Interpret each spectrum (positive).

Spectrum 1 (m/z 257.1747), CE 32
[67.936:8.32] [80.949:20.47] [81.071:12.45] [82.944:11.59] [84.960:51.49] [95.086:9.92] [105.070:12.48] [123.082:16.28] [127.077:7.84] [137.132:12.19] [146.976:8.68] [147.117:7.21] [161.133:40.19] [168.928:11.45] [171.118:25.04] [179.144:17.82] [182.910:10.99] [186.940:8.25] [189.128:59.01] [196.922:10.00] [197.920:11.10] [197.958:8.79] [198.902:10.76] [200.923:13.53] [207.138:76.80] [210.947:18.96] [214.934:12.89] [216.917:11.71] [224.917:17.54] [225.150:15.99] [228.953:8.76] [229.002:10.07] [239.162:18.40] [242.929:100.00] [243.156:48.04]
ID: Likely formula C14H24O4 ([M+H]+, ion C14H25O4+). The spectrum may be mixed. RT 12.2 min.

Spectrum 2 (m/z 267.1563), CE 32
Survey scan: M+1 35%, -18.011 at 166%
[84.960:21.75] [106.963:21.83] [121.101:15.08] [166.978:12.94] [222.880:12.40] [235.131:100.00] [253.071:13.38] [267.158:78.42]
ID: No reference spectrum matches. No formula scored well. Precursor loses CH4O to 235.131. RT 12.2 min.

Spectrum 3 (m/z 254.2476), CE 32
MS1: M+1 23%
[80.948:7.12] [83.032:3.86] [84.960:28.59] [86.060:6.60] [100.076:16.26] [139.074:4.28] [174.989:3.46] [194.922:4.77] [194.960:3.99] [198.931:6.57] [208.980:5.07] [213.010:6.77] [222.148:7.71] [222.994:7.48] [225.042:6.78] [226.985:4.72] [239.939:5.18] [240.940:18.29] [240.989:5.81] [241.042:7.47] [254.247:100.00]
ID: The ion is C16H32NO+. Another ion of the same compound would help confirm this. RT 12.2 min.

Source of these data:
Species: Homo sapiens
Mass spectrometer: Thermo Q Exactive HF-X Orbitrap
Study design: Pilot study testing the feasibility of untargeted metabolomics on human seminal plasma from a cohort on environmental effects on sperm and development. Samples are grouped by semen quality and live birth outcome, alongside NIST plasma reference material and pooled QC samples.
Run type: standard
Material: NIST SRM 1950 blood plasma
Sample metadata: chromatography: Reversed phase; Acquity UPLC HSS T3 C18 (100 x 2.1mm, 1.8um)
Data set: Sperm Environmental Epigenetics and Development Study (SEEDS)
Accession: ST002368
